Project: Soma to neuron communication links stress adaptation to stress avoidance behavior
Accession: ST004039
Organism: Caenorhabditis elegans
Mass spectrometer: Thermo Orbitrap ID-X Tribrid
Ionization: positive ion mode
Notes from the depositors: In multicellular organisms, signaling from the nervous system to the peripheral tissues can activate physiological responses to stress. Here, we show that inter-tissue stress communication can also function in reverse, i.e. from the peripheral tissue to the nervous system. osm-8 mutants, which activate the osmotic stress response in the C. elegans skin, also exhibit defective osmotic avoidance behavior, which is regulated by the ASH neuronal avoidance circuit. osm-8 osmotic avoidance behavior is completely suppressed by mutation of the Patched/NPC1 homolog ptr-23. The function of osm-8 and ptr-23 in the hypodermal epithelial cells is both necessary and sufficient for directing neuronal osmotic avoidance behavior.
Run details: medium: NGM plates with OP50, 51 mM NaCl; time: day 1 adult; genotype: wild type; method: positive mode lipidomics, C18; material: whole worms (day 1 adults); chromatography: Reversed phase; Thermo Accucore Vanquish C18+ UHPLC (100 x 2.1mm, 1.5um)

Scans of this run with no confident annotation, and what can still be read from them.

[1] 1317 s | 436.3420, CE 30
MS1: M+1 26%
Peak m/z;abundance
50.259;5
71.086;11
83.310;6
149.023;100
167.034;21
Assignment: Likely formula C26H42O4 ([M+NH4]+, ion C26H46NO4+). Likely class: Benzene and substituted derivatives.
Chance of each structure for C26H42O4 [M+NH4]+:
- Dinonyl phthalate, CCCCCCCCCOC(=O)c1ccccc1C(=O)OCCCCCCCCC 0.11
- Octyl decyl phthalate, CCCCCCCCCCOC(=O)c1ccccc1C(=O)OCCCCCCCC 0.05
- 1-O-heptyl 2-O-undecyl benzene-1,2-dicarboxylate, CCCCCCCCCCCOC(=O)c1ccccc1C(=O)OCCCCCCC 0.04
- bis(2-ethylheptyl) benzene-1,2-dicarboxylate, CCCCCC(CC)COC(=O)c1ccccc1C(=O)OCC(CC)CCCCC 0.03
- other 0.77
Peaks:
- 167.034 C8H7O4+
- 149.023 C8H5O3+
- 71.086 C5H11+

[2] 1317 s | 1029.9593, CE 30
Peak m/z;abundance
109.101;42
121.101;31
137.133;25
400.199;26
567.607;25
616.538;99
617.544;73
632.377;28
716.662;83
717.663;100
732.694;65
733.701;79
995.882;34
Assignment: Tentative composition C66H126NO6+. The selected precursor is its M+1 isotope peak.

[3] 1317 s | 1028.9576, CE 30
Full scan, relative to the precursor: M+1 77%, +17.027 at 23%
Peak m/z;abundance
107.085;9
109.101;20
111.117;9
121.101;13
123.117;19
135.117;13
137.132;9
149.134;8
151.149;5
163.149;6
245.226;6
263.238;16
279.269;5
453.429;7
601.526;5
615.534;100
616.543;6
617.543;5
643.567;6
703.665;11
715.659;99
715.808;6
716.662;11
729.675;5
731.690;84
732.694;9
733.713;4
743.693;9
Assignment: Tentative composition C66H126NO6+.
Peaks:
- 731.690 C48H91O4+
- 729.675 C48H89O4+
- 715.659 C47H87O4+
- 643.567 C42H75O4+
- 615.534 C40H71O4+
- 453.429 C29H57O3+
- 245.226 C18H29+
- 137.132 C10H17+
- 135.117 C10H15+
- 123.117 C9H15+
- 121.101 C9H13+
- 111.117 C8H15+
- 109.101 C8H13+
- 107.085 C8H11+

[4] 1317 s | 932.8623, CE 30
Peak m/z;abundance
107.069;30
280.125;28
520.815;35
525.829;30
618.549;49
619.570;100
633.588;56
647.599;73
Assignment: The ion is C59H114NO6+. This scan alone may not settle the call. The spectrum may be mixed.

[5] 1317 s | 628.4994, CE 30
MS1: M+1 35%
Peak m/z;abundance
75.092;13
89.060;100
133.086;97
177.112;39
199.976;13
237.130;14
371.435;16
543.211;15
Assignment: [M+NH4]+ of C32H66O10; a weak lead is CCCCCCCCCCCCCCOCCOCCOCCOCCOCCOCCOCCOCCOCCO or something close to it. Likely class: Organooxygen compounds.
Chance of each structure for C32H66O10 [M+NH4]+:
- CCCCCCCCCCCCCCOCCOCCOCCOCCOCCOCCOCCOCCOCCO 0.63
- other 0.37
Peaks:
- 177.112 C8H17O4+
- 133.086 C6H13O3+
- 89.060 C4H9O2+

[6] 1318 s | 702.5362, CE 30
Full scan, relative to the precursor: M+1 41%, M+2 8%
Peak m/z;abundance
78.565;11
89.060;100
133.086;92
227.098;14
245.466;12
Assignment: Likely formula C35H72O12 ([M+NH4]+, ion C35H76NO12+).
Peaks:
- 133.086 C6H13O3+
- 89.060 C4H9O2+

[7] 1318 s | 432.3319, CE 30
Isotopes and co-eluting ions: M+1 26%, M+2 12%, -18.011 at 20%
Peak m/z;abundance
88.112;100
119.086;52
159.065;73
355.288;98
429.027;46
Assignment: The ion is C23H46NO6+. This scan alone may not settle the call.
Peaks:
- 159.065 C7H11O4+
- 119.086 C9H11+

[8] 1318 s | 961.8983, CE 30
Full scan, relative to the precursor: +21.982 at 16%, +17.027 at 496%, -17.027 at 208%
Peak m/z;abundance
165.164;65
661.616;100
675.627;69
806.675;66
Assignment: The ion is C61H118NO6+. The selected precursor is its M+1 isotope peak.

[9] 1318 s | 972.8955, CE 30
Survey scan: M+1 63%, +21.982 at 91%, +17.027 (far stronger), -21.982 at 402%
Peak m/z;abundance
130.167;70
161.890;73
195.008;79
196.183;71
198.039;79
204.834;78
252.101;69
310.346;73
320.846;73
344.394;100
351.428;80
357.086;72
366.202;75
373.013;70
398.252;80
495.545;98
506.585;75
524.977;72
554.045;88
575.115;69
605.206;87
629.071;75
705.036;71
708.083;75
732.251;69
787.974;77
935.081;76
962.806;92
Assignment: Tentative composition C62H118NO6+. Much of the strong signal is not assigned to this ion.

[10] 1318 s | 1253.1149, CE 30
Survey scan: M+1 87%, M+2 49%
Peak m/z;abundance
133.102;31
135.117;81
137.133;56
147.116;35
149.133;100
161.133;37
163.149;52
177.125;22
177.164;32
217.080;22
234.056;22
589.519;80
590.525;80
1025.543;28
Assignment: Low-mass fragments fit 147.116 C11H15+, 137.133 C10H17+, 135.117 C10H15+. No confident formula. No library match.

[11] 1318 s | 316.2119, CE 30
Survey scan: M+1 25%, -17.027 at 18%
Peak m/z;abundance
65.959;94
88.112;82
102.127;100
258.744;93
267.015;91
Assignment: Tentative composition C16H30NO5+. This scan alone may not settle the call. Much of the strong signal is not assigned to this ion.

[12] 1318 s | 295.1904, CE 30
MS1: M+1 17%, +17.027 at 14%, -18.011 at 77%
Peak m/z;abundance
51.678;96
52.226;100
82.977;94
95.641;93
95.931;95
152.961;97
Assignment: Tentative composition C17H27O4+. May be an in-source fragment. Much of the strong signal is not assigned to this ion.

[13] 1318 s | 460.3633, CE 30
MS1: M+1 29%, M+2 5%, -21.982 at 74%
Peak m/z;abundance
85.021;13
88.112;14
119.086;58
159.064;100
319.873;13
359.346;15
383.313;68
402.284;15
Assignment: Tentative composition C25H50NO6+.
Peaks:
- 402.284 C21H40NO6+ loss of C4H10
- 159.064 C7H11O4+
- 119.086 C9H11+

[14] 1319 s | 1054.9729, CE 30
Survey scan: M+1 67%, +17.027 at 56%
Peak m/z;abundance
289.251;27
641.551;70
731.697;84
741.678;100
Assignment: The ion is C68H128NO6+.

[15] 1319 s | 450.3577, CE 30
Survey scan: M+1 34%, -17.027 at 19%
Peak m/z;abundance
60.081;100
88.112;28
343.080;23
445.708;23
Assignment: Tentative composition C27H48NO4+. This scan alone may not settle the call.
Peaks:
- 88.112 C5H14N+
- 60.081 C3H10N+
